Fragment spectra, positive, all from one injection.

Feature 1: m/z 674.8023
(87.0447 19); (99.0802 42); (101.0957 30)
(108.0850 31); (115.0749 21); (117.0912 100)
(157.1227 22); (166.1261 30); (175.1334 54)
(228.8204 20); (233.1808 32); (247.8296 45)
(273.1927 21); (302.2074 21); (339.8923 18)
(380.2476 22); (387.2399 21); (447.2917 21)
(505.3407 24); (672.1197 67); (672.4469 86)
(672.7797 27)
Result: Small ions: 157.1227 C9H17O2+, 117.0912 C6H13O2+, 101.0957 C6H13O+, 99.0802 C6H11O+. Formula: undetermined. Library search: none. RT = 9.4 min

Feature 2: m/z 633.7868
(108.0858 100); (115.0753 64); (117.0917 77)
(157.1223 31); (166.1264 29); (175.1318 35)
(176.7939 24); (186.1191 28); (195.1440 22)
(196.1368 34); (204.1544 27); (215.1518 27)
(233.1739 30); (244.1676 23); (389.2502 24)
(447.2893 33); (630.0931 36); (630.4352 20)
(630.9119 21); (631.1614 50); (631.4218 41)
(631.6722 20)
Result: Small ions: 157.1223 C9H17O2+, 115.0753 C6H11O2+. Formula: undetermined. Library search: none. RT = 9.3 min

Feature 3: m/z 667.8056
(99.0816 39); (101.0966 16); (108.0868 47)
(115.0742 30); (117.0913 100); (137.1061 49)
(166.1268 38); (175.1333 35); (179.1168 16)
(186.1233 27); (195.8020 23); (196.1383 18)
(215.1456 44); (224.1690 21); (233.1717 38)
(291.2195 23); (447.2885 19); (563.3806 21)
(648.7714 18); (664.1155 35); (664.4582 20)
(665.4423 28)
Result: Small ions: 117.0913 C6H13O2+, 101.0966 C6H13O+. Formula: undetermined. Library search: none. RT = 9.4 min

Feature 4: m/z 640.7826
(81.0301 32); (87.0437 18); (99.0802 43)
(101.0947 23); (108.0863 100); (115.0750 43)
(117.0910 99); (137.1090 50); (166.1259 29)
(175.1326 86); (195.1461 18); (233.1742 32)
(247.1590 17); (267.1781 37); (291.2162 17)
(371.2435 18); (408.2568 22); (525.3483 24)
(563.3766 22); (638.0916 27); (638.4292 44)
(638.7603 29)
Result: Small ions: 117.0910 C6H13O2+, 115.0750 C6H11O2+, 99.0802 C6H11O+, 87.0437 C4H7O2+. Formula: undetermined. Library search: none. RT = 9.3 min

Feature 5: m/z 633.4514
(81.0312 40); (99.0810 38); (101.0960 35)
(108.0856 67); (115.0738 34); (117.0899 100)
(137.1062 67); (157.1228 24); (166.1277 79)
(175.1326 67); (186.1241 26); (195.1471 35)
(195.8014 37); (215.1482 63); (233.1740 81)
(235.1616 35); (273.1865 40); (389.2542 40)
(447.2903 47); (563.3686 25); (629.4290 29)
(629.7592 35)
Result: Small ions: 101.0960 C6H13O+. Formula: undetermined. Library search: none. RT = 9.3 min

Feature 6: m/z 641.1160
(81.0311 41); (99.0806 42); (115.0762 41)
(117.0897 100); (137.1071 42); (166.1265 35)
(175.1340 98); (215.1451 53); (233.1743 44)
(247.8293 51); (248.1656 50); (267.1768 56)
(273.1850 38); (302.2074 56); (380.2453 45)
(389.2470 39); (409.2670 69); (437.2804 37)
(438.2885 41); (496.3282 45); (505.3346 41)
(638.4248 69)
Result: Small ions: 137.1071 C8H13N2+, 99.0806 C6H11O+. Formula: undetermined. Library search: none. RT = 9.3 min

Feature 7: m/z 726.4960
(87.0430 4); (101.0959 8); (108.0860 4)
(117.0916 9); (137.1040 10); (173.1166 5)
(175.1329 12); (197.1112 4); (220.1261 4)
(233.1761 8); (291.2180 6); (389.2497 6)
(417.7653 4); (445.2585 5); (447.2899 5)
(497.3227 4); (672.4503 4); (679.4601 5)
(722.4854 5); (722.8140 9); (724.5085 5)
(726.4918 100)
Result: Small ions: 101.0959 C6H13O+. Formula: undetermined. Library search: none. RT = 9.2 min

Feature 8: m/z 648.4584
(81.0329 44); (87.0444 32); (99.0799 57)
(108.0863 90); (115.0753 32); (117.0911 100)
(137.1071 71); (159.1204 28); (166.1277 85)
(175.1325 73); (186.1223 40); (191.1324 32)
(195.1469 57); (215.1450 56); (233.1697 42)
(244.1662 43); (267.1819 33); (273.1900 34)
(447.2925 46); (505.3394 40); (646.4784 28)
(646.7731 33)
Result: Small ions: 137.1071 C8H13N2+, 117.0911 C6H13O2+, 115.0753 C6H11O2+, 87.0444 C4H7O2+. Formula: undetermined. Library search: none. RT = 9.2 min

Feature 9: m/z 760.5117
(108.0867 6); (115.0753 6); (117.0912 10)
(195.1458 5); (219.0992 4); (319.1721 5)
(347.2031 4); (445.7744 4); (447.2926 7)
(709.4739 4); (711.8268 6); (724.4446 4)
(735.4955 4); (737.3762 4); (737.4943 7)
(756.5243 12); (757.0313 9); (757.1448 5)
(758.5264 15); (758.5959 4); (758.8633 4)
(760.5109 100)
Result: Small ions: 117.0912 C6H13O2+, 115.0753 C6H11O2+. Formula: undetermined. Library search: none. RT = 9.4 min

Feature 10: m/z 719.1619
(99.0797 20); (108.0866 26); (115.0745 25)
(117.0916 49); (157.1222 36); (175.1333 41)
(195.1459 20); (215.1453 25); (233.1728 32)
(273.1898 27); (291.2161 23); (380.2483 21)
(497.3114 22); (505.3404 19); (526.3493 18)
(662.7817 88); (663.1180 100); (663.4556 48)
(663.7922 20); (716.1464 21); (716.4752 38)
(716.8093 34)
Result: Tentative composition C36H31O16+. This scan alone may not settle the call. Some main peaks are unassigned, so the spectrum may be mixed. RT = 9.3 min

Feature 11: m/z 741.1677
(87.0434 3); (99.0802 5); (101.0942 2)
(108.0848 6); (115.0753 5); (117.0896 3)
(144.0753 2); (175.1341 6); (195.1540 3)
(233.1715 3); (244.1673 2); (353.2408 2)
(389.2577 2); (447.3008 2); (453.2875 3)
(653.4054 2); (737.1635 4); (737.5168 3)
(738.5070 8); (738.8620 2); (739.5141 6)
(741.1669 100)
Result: Small ions: 115.0753 C6H11O2+, 99.0802 C6H11O+, 87.0434 C4H7O2+. Formula: undetermined. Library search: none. RT = 9.2 min

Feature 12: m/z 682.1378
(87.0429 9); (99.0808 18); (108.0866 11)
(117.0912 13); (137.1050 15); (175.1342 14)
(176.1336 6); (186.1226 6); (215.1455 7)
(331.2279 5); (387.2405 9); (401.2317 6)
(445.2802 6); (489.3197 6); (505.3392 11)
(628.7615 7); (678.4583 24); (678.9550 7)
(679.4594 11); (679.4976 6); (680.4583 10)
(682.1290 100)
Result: Small ions: 117.0912 C6H13O2+, 99.0808 C6H11O+. Formula: undetermined. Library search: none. RT = 9.4 min

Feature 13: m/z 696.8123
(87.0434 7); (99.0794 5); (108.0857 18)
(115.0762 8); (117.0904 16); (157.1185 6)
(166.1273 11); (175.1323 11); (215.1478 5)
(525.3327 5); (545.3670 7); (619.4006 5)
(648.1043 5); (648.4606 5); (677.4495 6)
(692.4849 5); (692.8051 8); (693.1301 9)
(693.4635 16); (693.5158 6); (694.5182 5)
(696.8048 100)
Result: Small ions: 87.0434 C4H7O2+. Formula: undetermined. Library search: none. RT = 9.3 min

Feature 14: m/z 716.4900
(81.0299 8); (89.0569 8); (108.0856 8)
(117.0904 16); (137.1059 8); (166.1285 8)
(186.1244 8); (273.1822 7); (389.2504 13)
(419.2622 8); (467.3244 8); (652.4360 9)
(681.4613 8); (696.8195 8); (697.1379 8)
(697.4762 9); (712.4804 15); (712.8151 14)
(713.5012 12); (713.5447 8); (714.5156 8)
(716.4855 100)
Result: Tentative composition C38H71NO9P+. This scan alone may not settle the call. RT = 9.5 min

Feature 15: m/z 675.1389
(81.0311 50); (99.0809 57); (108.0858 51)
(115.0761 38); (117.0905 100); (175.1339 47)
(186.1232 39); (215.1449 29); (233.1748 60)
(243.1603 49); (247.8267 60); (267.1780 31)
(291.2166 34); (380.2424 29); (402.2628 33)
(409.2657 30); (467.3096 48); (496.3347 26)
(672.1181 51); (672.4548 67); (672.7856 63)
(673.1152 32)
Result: Small ions: 99.0809 C6H11O+. Formula: undetermined. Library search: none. RT = 9.4 min
